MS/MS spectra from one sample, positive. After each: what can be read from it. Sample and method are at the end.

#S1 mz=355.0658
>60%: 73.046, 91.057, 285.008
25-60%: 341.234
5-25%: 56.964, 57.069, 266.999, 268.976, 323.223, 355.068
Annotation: Likely metal adduct ion. (p = 0.97). Retention time: 1029 s.

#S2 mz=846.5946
>60%: 184.072 [C5H15NO4P+]
25-60%: 86.096 [C5H12N+]
5-25%: 124.999 [C2H6O4P+], 146.981, 663.538
<5%: 57.069 [C4H9+], 60.080, 71.072, 71.085 [C5H11+], 85.100 [C6H13+]
Annotation: Likely formula C49H84NO8P ([M+H]+, ion C49H85NO8P+). (p = 0.79). Retention time: 990 s.

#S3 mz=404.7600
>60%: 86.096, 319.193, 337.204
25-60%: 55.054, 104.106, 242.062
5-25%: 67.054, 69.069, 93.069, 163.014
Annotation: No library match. Formula: undetermined. Small ions: 104.106 C5H14NO+, 93.069 C7H9+, 86.096 C5H12N+, 69.069 C5H9+, 67.054 C5H7+, 55.054 C4H7+. Retention time: 1037 s.

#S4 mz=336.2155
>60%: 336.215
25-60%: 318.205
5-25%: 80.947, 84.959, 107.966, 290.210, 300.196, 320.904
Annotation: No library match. Formula: undetermined. Mass differences fit H2O to 318.205, CH2O2 to 290.210. Retention time: 701 s.

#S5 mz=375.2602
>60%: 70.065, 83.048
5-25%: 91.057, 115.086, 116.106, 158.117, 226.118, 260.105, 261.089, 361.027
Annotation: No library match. Formula: undetermined. Small ions: 158.117 C8H16NO2+, 116.106 C6H14NO+, 115.086 C5H11N2O+, 83.048 C5H7O+, 70.065 C4H8N+. Retention time: 698 s.

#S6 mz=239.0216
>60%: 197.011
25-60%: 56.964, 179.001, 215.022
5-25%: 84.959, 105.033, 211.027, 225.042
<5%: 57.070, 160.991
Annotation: Likely metal adduct ion. (p = 0.59). Retention time: 675 s.

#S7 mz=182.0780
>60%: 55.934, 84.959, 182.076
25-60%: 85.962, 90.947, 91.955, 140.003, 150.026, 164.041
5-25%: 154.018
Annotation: Ion formula probably C7H13NNaO3+. Another ion of the same compound would help confirm this. Some main peaks are unassigned, so the spectrum may be mixed. Retention time: 443 s.

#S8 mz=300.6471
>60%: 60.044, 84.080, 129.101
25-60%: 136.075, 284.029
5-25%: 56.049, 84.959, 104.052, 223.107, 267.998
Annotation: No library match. Formula: undetermined. Small ions: 84.080 C5H10N+, 60.044 C2H6NO+, 56.049 C3H6N+. Retention time: 371 s.

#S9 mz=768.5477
>60%: 146.981 [C2H5NaO4P+], 184.072
25-60%: 86.096 [C5H12N+]
5-25%: 57.069 [C4H9+], 95.085 [C7H11+], 124.999, 185.075, 563.503 [C39H65NO+•], 585.485 [C38H65O4+ (loss of C3H15NNaO4P)], 709.474 [C38H71NaO8P+ (loss of C3H9N)]
Annotation: Ion formula probably C41H80NNaO8P+. Likely class: Glycerophospholipids. Another ion of the same compound would help confirm this. (p = 0.87). Retention time: 796 s.

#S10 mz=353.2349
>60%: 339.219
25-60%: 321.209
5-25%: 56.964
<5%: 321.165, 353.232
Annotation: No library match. Formula candidates: C18H33N4OS+ (score 0.35, explains 67%). Mass differences fit CH4O to 321.209. Retention time: 1030 s.

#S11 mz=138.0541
>60%: 94.028 [C5H4NO+ (loss of C2H4O)], 101.949, 110.059 [C6H8NO+ (loss of CO)], 138.054 [C7H8NO2+ (precursor)]
25-60%: 80.049 [C5H6N+ (loss of C2H2O2)], 119.960, 120.043 [C7H6NO+ (loss of H2O)]
5-25%: 65.038 [C5H5+ (loss of C2H3NO2)], 92.049 [C6H6N+ (loss of CH2O2)], 96.043 [C5H6NO+ (loss of C2H2O)]
Annotation: Ion formula C7H8NO2+; adduct and structure open. (p = 1.00). Retention time: 1251 s.

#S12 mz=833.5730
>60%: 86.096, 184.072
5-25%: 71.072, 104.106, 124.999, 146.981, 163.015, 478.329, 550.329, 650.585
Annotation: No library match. Formula: undetermined. Small ions: 104.106 C5H14NO+, 86.096 C5H12N+. Retention time: 1041 s.

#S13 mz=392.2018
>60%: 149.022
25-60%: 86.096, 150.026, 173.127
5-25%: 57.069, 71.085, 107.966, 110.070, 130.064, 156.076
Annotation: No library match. Formula: undetermined. Small ions: 173.127 C8H17N2O2+, 156.076 C6H10N3O2+, 130.064 C9H8N+, 110.070 C5H8N3+, 86.096 C5H12N+, 71.085 C5H11+, 57.069 C4H9+. Retention time: 538 s.

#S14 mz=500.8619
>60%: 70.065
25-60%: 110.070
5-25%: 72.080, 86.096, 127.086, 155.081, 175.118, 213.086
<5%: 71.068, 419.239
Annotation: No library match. Formula: undetermined. Small ions: 155.081 C7H11N2O2+, 127.086 C6H11N2O+, 110.070 C5H8N3+, 86.096 C5H12N+, 72.080 C4H10N+, 70.065 C4H8N+. Retention time: 720 s.

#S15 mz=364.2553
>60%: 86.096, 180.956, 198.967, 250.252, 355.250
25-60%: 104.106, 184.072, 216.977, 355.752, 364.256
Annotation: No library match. Formula: undetermined. Small ions: 104.106 C5H14NO+, 86.096 C5H12N+. Retention time: 970 s.

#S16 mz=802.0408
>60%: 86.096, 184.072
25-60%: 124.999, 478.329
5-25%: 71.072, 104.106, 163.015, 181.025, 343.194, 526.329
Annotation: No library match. Formula: undetermined. Small ions: 104.106 C5H14NO+, 86.096 C5H12N+. Retention time: 750 s.

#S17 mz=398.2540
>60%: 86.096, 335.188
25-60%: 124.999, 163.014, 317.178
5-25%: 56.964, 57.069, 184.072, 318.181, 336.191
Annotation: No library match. Formula: undetermined. Small ions: 86.096 C5H12N+, 57.069 C4H9+. Retention time: 881 s.

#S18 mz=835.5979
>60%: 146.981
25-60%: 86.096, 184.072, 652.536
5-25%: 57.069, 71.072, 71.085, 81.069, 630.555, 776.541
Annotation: Ion formula C48H85NO8P+; adduct and structure open. Likely class: Glycerophospholipids. The selected precursor is its M+1 isotope peak. (p = 0.91). Retention time: 979 s.

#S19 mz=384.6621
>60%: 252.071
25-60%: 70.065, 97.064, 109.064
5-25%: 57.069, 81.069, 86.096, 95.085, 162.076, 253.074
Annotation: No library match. Formula: undetermined. Small ions: 162.076 C7H8N5+, 109.064 C7H9O+, 97.064 C6H9O+, 95.085 C7H11+, 86.096 C5H12N+, 81.069 C6H9+, 70.065 C4H8N+, 57.069 C4H9+. Retention time: 382 s.

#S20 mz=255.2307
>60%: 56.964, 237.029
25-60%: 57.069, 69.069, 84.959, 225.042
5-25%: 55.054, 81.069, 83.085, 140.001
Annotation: Ion formula C16H31O2+; adduct and structure open. Retention time: 364 s.

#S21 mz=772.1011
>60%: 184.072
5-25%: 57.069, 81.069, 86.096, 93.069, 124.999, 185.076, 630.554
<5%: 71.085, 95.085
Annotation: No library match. Formula: undetermined. Small ions: 93.069 C7H9+, 86.096 C5H12N+, 81.069 C6H9+, 57.069 C4H9+. Retention time: 973 s.

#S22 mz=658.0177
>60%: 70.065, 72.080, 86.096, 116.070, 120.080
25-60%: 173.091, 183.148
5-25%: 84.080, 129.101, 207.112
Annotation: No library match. Formula: undetermined. Small ions: 173.091 C7H13N2O3+, 129.101 C6H13N2O+, 120.080 C8H10N+, 116.070 C5H10NO2+, 86.096 C5H12N+, 84.080 C5H10N+, 72.080 C4H10N+, 70.065 C4H8N+. Retention time: 731 s.

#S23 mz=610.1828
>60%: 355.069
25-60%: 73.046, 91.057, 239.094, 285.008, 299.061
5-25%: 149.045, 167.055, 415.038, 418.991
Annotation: Likely siloxane background ion. (p = 0.95). Retention time: 1171 s.

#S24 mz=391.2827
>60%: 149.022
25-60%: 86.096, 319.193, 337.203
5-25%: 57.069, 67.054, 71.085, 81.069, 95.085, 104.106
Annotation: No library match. Formula: undetermined. Small ions: 104.106 C5H14NO+, 95.085 C7H11+, 86.096 C5H12N+, 81.069 C6H9+, 71.085 C5H11+, 67.054 C5H7+, 57.069 C4H9+. Retention time: 848 s.

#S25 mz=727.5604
>60%: 359.218 [C22H31O4+], 727.560 [C47H76NaO4+ (precursor)]
25-60%: 341.207 [C20H30NaO3+]
5-25%: 57.069 [C4H9+], 67.054 [C5H7+], 81.069 [C6H9+], 86.096, 184.073, 191.066 [C9H12NaO3+], 197.080 [C10H13O4+]
Annotation: A weak lead: CE 20:4;O2, C47H76O4, [M+Na]+. (p = 0.55). Retention time: 809 s.

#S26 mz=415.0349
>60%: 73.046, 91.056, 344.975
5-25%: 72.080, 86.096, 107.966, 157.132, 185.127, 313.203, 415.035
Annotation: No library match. Formula: undetermined. Small ions: 157.132 C8H17N2O+, 86.096 C5H12N+, 72.080 C4H10N+. Retention time: 714 s.

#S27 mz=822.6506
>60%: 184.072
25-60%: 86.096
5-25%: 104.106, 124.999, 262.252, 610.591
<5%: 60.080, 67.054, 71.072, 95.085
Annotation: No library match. Formula: undetermined. Small ions: 104.106 C5H14NO+, 86.096 C5H12N+. Retention time: 1049 s.

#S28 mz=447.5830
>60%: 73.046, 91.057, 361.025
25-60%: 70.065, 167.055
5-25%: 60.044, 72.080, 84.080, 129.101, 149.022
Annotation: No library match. Formula: undetermined. Small ions: 129.101 C6H13N2O+, 84.080 C5H10N+, 72.080 C4H10N+, 70.065 C4H8N+, 60.044 C2H6NO+. Retention time: 603 s.

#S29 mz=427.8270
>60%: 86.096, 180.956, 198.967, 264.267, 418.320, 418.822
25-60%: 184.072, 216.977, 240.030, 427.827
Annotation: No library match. Formula: undetermined. Small ions: 86.096 C5H12N+. Retention time: 972 s.

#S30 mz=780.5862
>60%: 184.072 [C5H15NO4P+]
5-25%: 86.096 [C5H12N+], 124.999 [C2H6O4P+], 146.981
<5%: 60.080, 597.486
Annotation: Likely formula C45H82NO7P ([M+H]+, ion C45H83NO7P+). Likely class: Glycerophospholipids. (p = 0.87). Retention time: 808 s.

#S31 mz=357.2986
>60%: 325.200, 343.211
25-60%: 55.054 [C4H7+], 57.069 [C4H9+], 69.069 [C5H9+], 73.046, 81.069 [C6H9+], 83.085 [C6H11+], 91.057, 95.085 [C7H11+]
Annotation: Ion formula C21H41O4+; adduct and structure open. Likely class: Glycerolipids. (p = 1.00). Retention time: 773 s.

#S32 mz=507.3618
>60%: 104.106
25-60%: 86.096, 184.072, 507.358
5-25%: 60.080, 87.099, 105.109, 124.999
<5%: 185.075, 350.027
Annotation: Likely the lipid LPC O-18:2 (C26H52NO6P, [M+H]+). The selected precursor is its M+1 isotope peak. (p = 0.88). Retention time: 798 s.

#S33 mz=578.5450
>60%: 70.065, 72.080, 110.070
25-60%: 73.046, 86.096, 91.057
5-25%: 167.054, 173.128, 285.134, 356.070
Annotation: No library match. Formula: undetermined. Small ions: 173.128 C8H17N2O2+, 110.070 C5H8N3+, 86.096 C5H12N+, 72.080 C4H10N+, 70.065 C4H8N+. Retention time: 719 s.

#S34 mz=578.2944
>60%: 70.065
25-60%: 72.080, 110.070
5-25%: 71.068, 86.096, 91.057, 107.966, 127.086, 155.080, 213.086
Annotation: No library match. Formula: undetermined. Small ions: 155.080 C7H11N2O2+, 127.086 C6H11N2O+, 110.070 C5H8N3+, 86.096 C5H12N+, 72.080 C4H10N+, 70.065 C4H8N+. Retention time: 717 s.

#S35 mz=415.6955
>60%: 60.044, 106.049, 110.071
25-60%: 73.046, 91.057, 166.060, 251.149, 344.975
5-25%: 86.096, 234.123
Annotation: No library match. Formula: undetermined. Small ions: 110.071 C5H8N3+, 106.049 C3H8NO3+, 86.096 C5H12N+, 60.044 C2H6NO+. Retention time: 509 s.

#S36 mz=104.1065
>60%: 60.080 [C3H10N+ (loss of C2H4O)], 104.106 [C5H14NO+ (precursor)]
25-60%: 58.065 [C3H8N+ (loss of C2H6O)]
5-25%: 59.072
<5%: 56.964, 71.951, 72.080 [C4H10N+ (loss of CH4O)], 78.046, 95.049
Annotation: Tentatively Choline, C[N+](C)(C)CCO or a related isomer (C5H14NO, [M]+). Likely class: Organonitrogen compounds. (p = 0.61). Retention time: 799 s.
Structure candidates for C5H14NO [M]+, most likely first: 0.45 Choline, C[N+](C)(C)CCO | 0.55 not listed

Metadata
Source: Homo sapiens
Instrument: Orbitrap Fusion Lumos
Extract: cold ethanol protein precipitation
Group: suite 3 material A
Material: plasma (NIST RM 8231 suite)
Method: C18 HSS T3, positive mode
Project: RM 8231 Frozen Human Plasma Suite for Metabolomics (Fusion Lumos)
